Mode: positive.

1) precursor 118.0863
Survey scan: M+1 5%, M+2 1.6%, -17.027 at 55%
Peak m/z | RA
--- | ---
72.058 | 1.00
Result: Best ion formula, uncertain: C5H12NO2+. This scan alone may not settle the call. (p = 0.70). RT = 556 s Energy setting: 35.

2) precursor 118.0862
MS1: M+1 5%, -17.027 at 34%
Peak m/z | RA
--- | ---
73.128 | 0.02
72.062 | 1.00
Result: Best ion formula, uncertain: C5H12NO2+. This scan alone may not settle the call. Much of the strong signal is not assigned to this ion. RT = 541 s Energy setting: 35.

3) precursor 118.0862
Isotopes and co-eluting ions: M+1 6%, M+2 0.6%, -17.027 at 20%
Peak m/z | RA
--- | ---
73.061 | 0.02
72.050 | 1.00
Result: Best ion formula, uncertain: C5H12NO2+. This scan alone may not settle the call. Much of the strong signal is not assigned to this ion. RT = 535 s Energy setting: 35.

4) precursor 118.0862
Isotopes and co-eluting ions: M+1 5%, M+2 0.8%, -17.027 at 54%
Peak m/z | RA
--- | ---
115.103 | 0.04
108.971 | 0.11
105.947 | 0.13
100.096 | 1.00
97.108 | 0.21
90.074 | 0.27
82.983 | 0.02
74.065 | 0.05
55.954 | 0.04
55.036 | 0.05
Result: Best ion formula, uncertain: C5H12NO2+. Much of the strong signal is not assigned to this ion. RT = 551 s Energy setting: 35.

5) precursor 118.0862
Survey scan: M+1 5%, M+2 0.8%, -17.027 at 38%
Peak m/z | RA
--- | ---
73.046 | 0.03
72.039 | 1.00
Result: Best ion formula, uncertain: C5H12NO2+. This ion alone may not settle the call. Much of the strong signal is not assigned to this ion. RT = 543 s Energy setting: 35.

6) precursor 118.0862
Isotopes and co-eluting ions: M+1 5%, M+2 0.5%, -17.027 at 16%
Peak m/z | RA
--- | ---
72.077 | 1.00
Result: Best ion formula, uncertain: C5H12NO2+. This scan alone may not settle the call. RT = 528 s Energy setting: 35.

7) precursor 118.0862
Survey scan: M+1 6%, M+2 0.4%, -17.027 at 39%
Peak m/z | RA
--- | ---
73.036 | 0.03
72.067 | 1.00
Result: Best ion formula, uncertain: C5H12NO2+. Much of the strong signal is not assigned to this ion. RT = 516 s Energy setting: 35.

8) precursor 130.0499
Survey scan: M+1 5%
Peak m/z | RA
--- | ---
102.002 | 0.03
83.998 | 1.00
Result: The ion is C5H8NO3+. This scan alone may not settle the call. Much of the strong signal is not assigned to this ion. RT = 524 s Energy setting: 35.

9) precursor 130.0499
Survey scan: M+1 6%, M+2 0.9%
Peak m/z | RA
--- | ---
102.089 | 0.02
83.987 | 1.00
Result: The ion is C5H8NO3+. This scan alone may not settle the call. Much of the strong signal is not assigned to this ion. RT = 539 s Energy setting: 35.

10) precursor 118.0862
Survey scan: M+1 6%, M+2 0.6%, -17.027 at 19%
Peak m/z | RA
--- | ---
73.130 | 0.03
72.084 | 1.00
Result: Best ion formula, uncertain: C5H12NO2+. This scan alone may not settle the call. RT = 537 s Energy setting: 35.

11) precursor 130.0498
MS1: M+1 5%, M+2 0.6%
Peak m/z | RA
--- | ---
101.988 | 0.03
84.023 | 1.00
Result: Best ion formula, uncertain: C5H8NO3+. This scan alone may not settle the call. Much of the strong signal is not assigned to this ion. RT = 541 s Energy setting: 35.

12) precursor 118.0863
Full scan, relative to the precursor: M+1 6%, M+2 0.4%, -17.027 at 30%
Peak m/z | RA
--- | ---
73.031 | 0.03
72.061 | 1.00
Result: Best ion formula, uncertain: C5H12NO2+. This scan alone may not settle the call. Much of the strong signal is not assigned to this ion. RT = 520 s Energy setting: 35.

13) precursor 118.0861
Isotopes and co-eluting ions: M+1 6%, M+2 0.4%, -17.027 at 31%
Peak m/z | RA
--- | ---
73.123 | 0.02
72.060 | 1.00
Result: Best ion formula, uncertain: C5H12NO2+. This scan alone may not settle the call. Much of the strong signal is not assigned to this ion. RT = 522 s Energy setting: 35.

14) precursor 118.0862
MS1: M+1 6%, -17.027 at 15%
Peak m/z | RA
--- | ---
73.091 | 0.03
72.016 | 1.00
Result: Best ion formula, uncertain: C5H12NO2+. This scan alone may not settle the call. Much of the strong signal is not assigned to this ion. RT = 526 s Energy setting: 35.

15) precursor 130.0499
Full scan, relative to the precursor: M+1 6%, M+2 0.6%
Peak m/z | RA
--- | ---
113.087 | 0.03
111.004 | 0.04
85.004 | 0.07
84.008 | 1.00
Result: Best ion formula, uncertain: C5H8NO3+. (p = 0.89). RT = 545 s Energy setting: 35.
Peak assignments: 84.008: C3H2NO2+ loss of C2H6O

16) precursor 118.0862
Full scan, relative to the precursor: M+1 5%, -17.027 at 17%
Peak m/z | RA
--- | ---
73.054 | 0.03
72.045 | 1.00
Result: Best ion formula, uncertain: C5H12NO2+. This scan alone may not settle the call. (p = 0.88). RT = 531 s Energy setting: 35.
Peak assignments: 72.045: C3H6NO+ loss of C2H6O

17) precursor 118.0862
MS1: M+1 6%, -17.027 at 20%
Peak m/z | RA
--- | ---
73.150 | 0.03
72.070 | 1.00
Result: Best ion formula, uncertain: C5H12NO2+. This scan alone may not settle the call. Much of the strong signal is not assigned to this ion. RT = 524 s Energy setting: 35.

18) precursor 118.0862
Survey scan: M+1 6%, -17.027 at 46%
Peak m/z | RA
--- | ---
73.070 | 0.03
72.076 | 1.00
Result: Best ion formula, uncertain: C5H12NO2+. Much of the strong signal is not assigned to this ion. RT = 514 s Energy setting: 35.

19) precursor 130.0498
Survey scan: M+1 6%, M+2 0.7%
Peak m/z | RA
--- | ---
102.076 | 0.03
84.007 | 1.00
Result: The ion is C5H8NO3+. (p = 0.94). RT = 527 s Energy setting: 35.
Peak assignments: 84.007: C3H2NO2+ loss of C2H6O

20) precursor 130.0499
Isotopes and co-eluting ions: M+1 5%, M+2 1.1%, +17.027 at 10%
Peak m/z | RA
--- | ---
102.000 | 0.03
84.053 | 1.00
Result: Best ion formula, uncertain: C5H8NO3+. Much of the strong signal is not assigned to this ion. RT = 519 s Energy setting: 35.

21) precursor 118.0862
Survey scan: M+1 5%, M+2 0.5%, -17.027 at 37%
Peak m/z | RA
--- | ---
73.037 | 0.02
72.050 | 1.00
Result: Best ion formula, uncertain: C5H12NO2+. Much of the strong signal is not assigned to this ion. RT = 518 s Energy setting: 35.

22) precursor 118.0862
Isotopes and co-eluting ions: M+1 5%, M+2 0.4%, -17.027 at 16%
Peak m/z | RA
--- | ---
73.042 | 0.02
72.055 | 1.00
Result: Best ion formula, uncertain: C5H12NO2+. This scan alone may not settle the call. (p = 0.88). RT = 533 s Energy setting: 35.

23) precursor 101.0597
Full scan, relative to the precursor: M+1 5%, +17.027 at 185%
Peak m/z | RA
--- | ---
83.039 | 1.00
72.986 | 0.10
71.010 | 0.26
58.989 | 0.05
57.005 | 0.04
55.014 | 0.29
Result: Best ion formula, uncertain: C5H9O2+. Much of the strong signal is not assigned to this ion. RT = 550 s Energy setting: 35.

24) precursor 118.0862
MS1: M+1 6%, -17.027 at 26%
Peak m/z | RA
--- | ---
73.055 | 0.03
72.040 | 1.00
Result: Best ion formula, uncertain: C5H12NO2+. This ion alone may not settle the call. Much of the strong signal is not assigned to this ion. RT = 539 s Energy setting: 35.

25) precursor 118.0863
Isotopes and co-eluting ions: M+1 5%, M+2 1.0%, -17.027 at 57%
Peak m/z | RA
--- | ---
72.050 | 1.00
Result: Best ion formula, uncertain: C5H12NO2+. This scan alone may not settle the call. Much of the strong signal is not assigned to this ion. RT = 554 s Energy setting: 35.

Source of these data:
Listed for the study as a whole: Physcomitrium patens, blank sample
Acquired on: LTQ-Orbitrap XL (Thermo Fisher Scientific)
Sample: organism: Physcomitrium patens; strain: Gransden; treatment: 34S treatment
Title: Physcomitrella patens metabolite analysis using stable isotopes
